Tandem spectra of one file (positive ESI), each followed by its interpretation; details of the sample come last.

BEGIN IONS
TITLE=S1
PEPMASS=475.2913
79.0581 9
120.0780 25
142.0281 9
216.0179 11
219.1515 16
229.1541 100 C11H21N2O3+
230.1594 13
329.1836 7
376.1271 8
450.1784 8
END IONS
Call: Ion formula probably C25H39N4O5+. Estimated probability 0.51. Retention time: 191 s.

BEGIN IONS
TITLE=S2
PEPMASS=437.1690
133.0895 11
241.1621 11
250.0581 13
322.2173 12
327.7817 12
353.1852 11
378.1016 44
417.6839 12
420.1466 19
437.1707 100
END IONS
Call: Ion formula probably C24H25N2O6+. This scan alone may not settle the call. Retention time: 192 s.

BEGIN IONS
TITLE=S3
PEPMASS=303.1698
88.0426 5
124.0792 26
180.1021 100 C10H14NO2+
181.1080 13
188.0052 5
213.9152 5
257.1629 6 C16H21N2O+
283.1513 9
285.1321 8
303.1732 27 C17H23N2O3+ (precursor)
END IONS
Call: Ion formula probably C17H23N2O3+. Estimated probability 0.52. Retention time: 197 s.

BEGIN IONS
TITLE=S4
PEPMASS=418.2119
110.9892 10
147.0926 12 C9H11N2+
192.0825 11
249.1330 11
269.1039 10
294.1403 100
295.1448 11
299.1442 10 C22H19O+
416.3008 16
418.2133 49 C25H28N3O3+ (precursor)
END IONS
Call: C25H28N3O3+; most likely C25H27N3O3 as [M+H]+. No structure assigned. This scan alone may not settle the call. Estimated probability 0.71. Retention time: 209 s.
Candidates, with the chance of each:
  Milveterol, O=CNc1cc(C(O)CNCCc2ccc(NCC(O)c3ccccc3)cc2)ccc1O as [M+H-H2O]+ 0.06
  CCc1cc(C(=O)OOCc2ccccc2)c(C)nc1-c1ccc2c(ccn2C)c1 as [M+NH4]+ 0.04
  none of these 0.90

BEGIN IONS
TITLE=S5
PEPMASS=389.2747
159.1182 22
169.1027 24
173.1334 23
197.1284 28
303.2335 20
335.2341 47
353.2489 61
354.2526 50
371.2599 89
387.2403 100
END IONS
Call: Low-mass fragments fit 173.1334 C13H17+, 159.1182 C12H15+. Formula: undetermined. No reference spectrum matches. Retention time: 217 s.

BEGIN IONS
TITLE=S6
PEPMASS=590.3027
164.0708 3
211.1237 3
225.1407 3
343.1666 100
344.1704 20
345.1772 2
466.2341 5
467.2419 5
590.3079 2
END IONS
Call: Ion formula probably C33H41N4O6+. What was isolated is the M+1 isotope of that ion. Estimated probability 0.72. Retention time: 224 s.

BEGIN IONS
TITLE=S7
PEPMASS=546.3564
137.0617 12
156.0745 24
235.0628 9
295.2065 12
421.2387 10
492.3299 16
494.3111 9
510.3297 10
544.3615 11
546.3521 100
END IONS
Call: Composition C30H48N3O6+; not identified further. This scan alone may not settle the call. Retention time: 226 s.

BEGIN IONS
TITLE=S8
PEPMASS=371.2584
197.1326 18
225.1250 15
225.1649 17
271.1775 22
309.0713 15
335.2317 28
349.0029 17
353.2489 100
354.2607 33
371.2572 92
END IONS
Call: Composition C24H35O3+; not identified further. Retention time: 233 s.

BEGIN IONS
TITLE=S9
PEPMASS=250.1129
112.9961 6
134.0445 13
165.0240 20 C6H5N4S+
167.0229 9
170.9642 8
182.0488 100 C6H8N5S+
209.1110 8
219.0180 6
241.1328 14
250.1134 98 C11H16N5S+ (precursor)
END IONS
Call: Ion formula probably C11H16N5S+. Estimated probability 0.66. Retention time: 233 s.
Candidates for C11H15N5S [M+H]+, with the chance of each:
  N-(3-methylbut-2-enyl)-2-methylsulfanyl-7H-purin-6-amine, CSc1nc(NCC=C(C)C)c2[nH]cnc2n1 0.13
  none of these 0.87

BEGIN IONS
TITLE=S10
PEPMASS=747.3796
185.1321 13 C14H17+
245.1617 9
355.2650 100 C24H35O2+
356.2813 11
373.2744 72 C24H37O3+
374.2766 13
391.2851 19 C24H39O4+
392.2826 10
494.1269 8
599.2888 10
END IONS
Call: Ion formula probably C36H59O16+. Class: Steroids and steroid derivatives. Estimated probability 0.80. Retention time: 233 s.

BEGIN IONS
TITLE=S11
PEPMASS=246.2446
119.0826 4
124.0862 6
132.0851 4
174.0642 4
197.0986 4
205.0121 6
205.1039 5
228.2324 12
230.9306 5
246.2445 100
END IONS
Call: Ion formula probably C14H32NO2+. This scan alone may not settle the call. Retention time: 237 s.

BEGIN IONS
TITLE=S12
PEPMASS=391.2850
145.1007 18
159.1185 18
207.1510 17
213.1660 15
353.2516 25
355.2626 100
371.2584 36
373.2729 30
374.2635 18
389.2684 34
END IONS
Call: Composition C24H39O4+; not identified further. Retention time: 237 s.

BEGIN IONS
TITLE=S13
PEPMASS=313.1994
81.0710 10 C6H9+
105.0311 11
140.9990 10
149.0597 100 C9H9O2+
177.0042 9
249.9975 9
253.1391 9
280.1206 9
295.2268 14
313.1985 23 C17H29O5+ (precursor)
END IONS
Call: Ion formula probably C17H29O5+. This scan alone may not settle the call. Estimated probability 0.82. Retention time: 242 s.
Candidates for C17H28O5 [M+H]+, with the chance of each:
  Arteether, CCOC1OC2OC3(C)CCC4C(C)CCC(C1C)C24OO3 0.18
  7-O-methylkoninginin D, CCCCCCC(O)C1CC(OC)C2=C(O1)C(O)CCC2=O 0.03
  none of these 0.79

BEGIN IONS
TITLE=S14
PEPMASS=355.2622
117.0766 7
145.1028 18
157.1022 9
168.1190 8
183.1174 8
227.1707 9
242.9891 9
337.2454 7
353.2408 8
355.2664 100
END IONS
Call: Composition C24H35O2+; not identified further. This scan alone may not settle the call. Retention time: 242 s.

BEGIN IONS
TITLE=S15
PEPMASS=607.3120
148.0728 26
166.0861 100 C9H12NO2+
180.1071 13
273.1627 26 C21H21+
291.1720 55 C16H23N2O3+
301.1585 13 C22H21O+
303.1748 43 C22H23O+
305.1570 17
605.2993 18
607.3142 44 C33H43N4O7+ (precursor)
END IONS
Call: Ion formula probably C33H43N4O7+. This scan alone may not settle the call. Estimated probability 0.77. Retention time: 248 s.

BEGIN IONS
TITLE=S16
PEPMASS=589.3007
343.1148 7
343.1660 100 C19H23N2O4+
344.1738 19
346.1913 10 C22H24N3O+
464.2178 12 C26H30N3O5+
465.2234 12
466.2322 13 C26H32N3O5+
467.2410 13
587.2783 12
589.3007 29 C33H41N4O6+ (precursor)
END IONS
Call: Tentatively C=CC1=C(C)C(CC2=NC(=Cc3[nH]c(CC4NC(=O)C(C)=C4CC)c(C)c3CCC(=O)O)C(CCC(=O)O)=C2C)NC1=O (C33H40N4O6, [M+H]+). This scan alone may not settle the call. Estimated probability 0.59. Retention time: 248 s.
Candidates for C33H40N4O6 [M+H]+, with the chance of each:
  C=CC1=C(C)C(CC2=NC(=Cc3[nH]c(CC4NC(=O)C(C)=C4CC)c(C)c3CCC(=O)O)C(CCC(=O)O)=C2C)NC1=O 0.59
  none of these 0.41

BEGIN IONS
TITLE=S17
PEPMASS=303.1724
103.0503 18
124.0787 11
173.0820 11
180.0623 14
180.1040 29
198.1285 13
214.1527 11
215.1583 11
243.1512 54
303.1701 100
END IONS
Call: Composition C17H23N2O3+; not identified further. This scan alone may not settle the call. Retention time: 251 s.

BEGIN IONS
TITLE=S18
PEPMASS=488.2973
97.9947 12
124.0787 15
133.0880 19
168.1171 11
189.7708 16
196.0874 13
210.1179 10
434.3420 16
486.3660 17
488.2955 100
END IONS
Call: Ion formula probably C26H43NNaO6+. This scan alone may not settle the call. Retention time: 251 s.

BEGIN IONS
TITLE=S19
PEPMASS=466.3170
135.1183 8
319.2403 9 C24H31+
337.2530 26 C24H33O+
412.2872 100 C26H38NO3+
413.2866 23
430.2971 54 C26H40NO4+
431.3048 18
448.3136 23
449.3183 16
466.3125 15 C26H44NO6+ (precursor)
END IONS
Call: Tentatively glycocholic acid, CC(CCC(=O)NCC(=O)O)C1CCC2C3C(O)CC4CC(O)CCC4(C)C3CC(O)C12C (C26H43NO6, [M+H]+). Class: Steroids and steroid derivatives. Estimated probability 0.66. Retention time: 251 s.
Candidates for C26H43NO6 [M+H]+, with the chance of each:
  glycocholic acid, CC(CCC(=O)NCC(=O)O)C1CCC2C3C(O)CC4CC(O)CCC4(C)C3CC(O)C12C 0.66
  CC(CCC(=O)NCC(=O)O)C1CCC2C3(O)CCC4CC(O)CCC4(C)C3CC(O)C12C 0.04
  none of these 0.30

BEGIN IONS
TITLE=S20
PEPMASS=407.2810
213.1656 15
243.1395 19
307.2438 23 C23H31+
335.2375 20 C24H31O+
353.2484 100 C24H33O2+
354.2520 21
371.2586 35 C24H35O3+
389.2724 40
390.2734 11
407.2813 12 C24H39O5+ (precursor)
END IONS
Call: Tentatively 3-alpha-7-beta-12-keto, CC(CCC(=O)O)C1CCC2C3C(O)CC4CC(O)CCC4(C)C3CC(=O)C12C (C24H38O5, [M+H]+). Class: Steroids and steroid derivatives. Estimated probability 0.57. Retention time: 255 s.
Candidates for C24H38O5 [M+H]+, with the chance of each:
  3-alpha-7-beta-12-keto, CC(CCC(=O)O)C1CCC2C3C(O)CC4CC(O)CCC4(C)C3CC(=O)C12C 0.57
  3alpha,12beta-Dihydroxy-11-oxo-5beta-cholan-24-oic Acid, CC(CCC(=O)O)C1CCC2C3CCC4CC(O)CCC4(C)C3C(=O)C(O)C12C 0.05
  CC(CCC(=O)O)C1CC(=O)C2C3CCC4CC(O)CCC4(C)C3CC(O)C12C 0.04
  none of these 0.34

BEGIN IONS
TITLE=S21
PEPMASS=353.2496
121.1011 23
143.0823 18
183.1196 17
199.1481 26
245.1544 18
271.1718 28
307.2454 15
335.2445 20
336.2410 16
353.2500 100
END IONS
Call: Composition C24H33O2+; not identified further. This scan alone may not settle the call. Retention time: 255 s.

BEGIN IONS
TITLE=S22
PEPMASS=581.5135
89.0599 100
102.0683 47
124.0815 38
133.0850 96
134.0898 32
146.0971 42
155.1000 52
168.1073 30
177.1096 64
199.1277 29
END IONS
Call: Low-mass fragments fit 146.0971 C10H12N+, 89.0599 C4H9O2+. Formula: undetermined. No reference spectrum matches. Retention time: 258 s.

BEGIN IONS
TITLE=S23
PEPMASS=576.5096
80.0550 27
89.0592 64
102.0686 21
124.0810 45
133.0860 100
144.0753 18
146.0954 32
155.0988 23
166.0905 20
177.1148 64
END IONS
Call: Low-mass fragments fit 89.0592 C4H9O2+. Formula: undetermined. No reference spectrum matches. Retention time: 258 s.

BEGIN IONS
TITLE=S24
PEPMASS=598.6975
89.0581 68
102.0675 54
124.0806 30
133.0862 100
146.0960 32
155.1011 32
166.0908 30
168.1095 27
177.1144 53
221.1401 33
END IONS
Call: Formula: undetermined. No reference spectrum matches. Retention time: 260 s.

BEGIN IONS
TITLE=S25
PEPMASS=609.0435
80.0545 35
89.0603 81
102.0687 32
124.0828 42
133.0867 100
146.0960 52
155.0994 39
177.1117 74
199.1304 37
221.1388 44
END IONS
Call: Low-mass fragments fit 133.0867 C6H13O3+, 89.0603 C4H9O2+. Formula: undetermined. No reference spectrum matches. Retention time: 260 s.

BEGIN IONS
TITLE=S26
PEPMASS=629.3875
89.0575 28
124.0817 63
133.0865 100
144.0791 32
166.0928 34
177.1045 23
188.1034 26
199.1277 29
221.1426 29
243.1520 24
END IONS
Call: Ion formula probably C33H57O11+. This scan alone may not settle the call. Much of the strong signal is not assigned to this ion. Retention time: 260 s.

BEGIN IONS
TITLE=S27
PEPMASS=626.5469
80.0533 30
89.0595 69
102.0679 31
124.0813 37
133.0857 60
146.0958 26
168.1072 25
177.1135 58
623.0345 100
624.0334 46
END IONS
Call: Low-mass fragments fit 89.0595 C4H9O2+. Formula: undetermined. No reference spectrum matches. Retention time: 261 s.

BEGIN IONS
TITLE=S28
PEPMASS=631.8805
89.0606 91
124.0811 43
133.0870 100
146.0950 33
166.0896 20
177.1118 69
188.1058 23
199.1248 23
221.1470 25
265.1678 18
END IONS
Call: Low-mass fragments fit 89.0606 C4H9O2+. Formula: undetermined. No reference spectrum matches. Retention time: 261 s.

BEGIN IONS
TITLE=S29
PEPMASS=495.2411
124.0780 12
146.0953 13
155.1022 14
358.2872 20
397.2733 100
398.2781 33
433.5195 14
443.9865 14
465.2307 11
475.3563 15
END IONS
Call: Ion formula probably C24H40NaO7S+. This scan alone may not settle the call. Retention time: 263 s.

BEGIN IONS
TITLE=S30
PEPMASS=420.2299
130.0650 19 C9H8N+
166.0849 15
180.1047 10
235.1285 6
277.1370 6
280.1200 8
281.1198 10
291.1771 15
295.1465 100
296.1503 31
END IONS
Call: Ion formula probably C25H30N3O3+. Estimated probability 0.61. Retention time: 265 s.

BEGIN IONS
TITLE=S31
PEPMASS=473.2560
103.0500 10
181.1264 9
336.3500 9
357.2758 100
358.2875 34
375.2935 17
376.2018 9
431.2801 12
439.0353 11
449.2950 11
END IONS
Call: Composition C24H41O7S+; not identified further. This scan alone may not settle the call. Much of the strong signal is not assigned to this ion. Retention time: 266 s.

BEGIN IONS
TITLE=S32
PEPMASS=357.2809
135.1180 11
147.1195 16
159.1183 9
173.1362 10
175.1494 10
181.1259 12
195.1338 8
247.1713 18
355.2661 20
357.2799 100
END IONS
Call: Ion formula probably C24H37O2+. Retention time: 266 s.

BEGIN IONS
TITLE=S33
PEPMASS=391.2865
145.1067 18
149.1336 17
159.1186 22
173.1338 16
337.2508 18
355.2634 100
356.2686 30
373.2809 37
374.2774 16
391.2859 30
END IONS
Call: C24H39O4+; most likely C24H38O4 as [M+H]+. No structure assigned. Retention time: 267 s.

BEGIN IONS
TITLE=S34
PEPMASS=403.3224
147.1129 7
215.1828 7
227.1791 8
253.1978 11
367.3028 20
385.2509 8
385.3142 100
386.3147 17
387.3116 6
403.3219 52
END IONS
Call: Composition C26H43O3+; not identified further. This scan alone may not settle the call. Retention time: 267 s.

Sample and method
Organism or sample type: Homo sapiens
Mass spectrometer: impact
Extract: ethanol-water (9:1)
Method: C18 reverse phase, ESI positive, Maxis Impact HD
Time: day 6
Clinical group: healthy
Material: feces
Data set: Malawi Legume Study
